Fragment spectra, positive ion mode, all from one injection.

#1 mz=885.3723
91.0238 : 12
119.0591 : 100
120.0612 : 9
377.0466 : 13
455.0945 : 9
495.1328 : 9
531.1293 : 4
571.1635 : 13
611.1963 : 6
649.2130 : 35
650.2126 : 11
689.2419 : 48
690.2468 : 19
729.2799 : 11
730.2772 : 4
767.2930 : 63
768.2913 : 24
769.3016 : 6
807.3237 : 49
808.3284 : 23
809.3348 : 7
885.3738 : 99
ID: Ion formula probably C42H61O20+. This ion alone may not settle the call. RT = 399 s

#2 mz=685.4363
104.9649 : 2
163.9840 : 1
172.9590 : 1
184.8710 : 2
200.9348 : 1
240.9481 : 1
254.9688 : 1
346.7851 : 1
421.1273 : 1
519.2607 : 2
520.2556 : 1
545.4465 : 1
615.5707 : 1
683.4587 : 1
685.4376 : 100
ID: Ion formula probably C42H63NaO4P+. This ion alone may not settle the call. RT = 414 s

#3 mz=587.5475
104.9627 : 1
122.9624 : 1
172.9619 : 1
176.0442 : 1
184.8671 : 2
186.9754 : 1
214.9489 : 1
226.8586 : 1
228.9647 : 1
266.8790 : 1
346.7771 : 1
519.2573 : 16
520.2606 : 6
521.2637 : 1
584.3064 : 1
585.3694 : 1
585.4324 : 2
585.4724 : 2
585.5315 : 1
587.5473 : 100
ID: Likely inorganic or metal-containing ion. This scan alone may not settle the call. (p = 0.78). RT = 423 s

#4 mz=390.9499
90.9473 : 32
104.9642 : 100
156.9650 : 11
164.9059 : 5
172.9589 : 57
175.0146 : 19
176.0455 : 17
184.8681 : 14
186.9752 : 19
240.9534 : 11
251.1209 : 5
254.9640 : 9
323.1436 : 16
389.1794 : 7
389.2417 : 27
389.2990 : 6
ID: Likely inorganic or metal-containing ion. (p = 0.80). RT = 457 s

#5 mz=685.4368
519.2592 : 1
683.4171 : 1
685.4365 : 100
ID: Ion formula probably C42H63NaO4P+. This ion alone may not settle the call. RT = 487 s

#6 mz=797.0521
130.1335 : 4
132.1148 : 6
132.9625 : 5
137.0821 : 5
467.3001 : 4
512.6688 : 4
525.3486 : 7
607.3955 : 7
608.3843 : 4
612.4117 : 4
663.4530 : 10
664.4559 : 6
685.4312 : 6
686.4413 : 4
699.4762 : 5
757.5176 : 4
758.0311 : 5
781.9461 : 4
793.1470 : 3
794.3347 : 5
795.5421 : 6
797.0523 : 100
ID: Low-mass fragments fit 137.0821 C6H9N4+, 130.1335 C6H16N3+. RT = 507 s

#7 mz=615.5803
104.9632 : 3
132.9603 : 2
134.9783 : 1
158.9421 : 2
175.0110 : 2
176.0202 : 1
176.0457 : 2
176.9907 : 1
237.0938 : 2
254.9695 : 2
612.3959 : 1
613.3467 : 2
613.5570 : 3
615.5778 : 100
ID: Likely inorganic or metal-containing ion. This scan alone may not settle the call. (p = 0.78). RT = 533 s

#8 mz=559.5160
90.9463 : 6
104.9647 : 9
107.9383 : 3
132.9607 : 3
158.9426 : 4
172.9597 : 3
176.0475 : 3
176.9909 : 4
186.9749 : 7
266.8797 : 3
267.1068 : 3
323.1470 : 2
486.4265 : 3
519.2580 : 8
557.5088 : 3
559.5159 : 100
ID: Likely inorganic or metal-containing ion. (p = 0.65). RT = 549 s

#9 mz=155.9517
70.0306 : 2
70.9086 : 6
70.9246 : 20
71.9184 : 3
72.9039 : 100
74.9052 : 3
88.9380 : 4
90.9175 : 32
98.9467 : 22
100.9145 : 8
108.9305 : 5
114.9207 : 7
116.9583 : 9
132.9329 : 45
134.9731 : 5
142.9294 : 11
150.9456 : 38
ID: Likely inorganic or metal-containing ion. (p = 0.80). RT = 574 s

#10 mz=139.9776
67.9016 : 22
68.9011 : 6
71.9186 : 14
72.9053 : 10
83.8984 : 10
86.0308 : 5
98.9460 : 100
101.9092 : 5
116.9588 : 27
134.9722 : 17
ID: Likely inorganic or metal-containing ion. (p = 0.80). RT = 580 s

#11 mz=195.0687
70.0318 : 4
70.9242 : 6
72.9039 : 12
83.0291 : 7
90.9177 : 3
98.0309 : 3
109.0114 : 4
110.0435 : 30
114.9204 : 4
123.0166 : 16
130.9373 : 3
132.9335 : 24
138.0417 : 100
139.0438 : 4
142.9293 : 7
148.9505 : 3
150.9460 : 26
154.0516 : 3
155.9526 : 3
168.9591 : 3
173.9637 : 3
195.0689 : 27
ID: Likely inorganic or metal-containing ion. This scan alone may not settle the call. (p = 0.78). RT = 586 s

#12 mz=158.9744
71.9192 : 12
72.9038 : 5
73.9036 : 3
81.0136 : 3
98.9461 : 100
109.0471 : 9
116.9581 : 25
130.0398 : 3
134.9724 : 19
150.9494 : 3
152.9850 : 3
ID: Likely inorganic or metal-containing ion. (p = 0.80). RT = 586 s

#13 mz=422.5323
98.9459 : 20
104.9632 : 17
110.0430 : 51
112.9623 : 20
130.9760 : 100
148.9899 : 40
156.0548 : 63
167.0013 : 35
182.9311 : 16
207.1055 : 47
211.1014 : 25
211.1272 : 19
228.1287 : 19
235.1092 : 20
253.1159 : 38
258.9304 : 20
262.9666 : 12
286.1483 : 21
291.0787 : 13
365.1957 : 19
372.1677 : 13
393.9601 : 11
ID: Likely inorganic or metal-containing ion. This scan alone may not settle the call. (p = 0.78). RT = 597 s

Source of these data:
Source: Paenibacillus
Mass spectrometer: impact HD
Study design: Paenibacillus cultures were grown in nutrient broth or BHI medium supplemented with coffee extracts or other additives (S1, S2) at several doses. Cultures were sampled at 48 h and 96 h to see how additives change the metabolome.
Time: 48 h
Medium: Nutrient Broth
Material: bacterial culture extract
Project: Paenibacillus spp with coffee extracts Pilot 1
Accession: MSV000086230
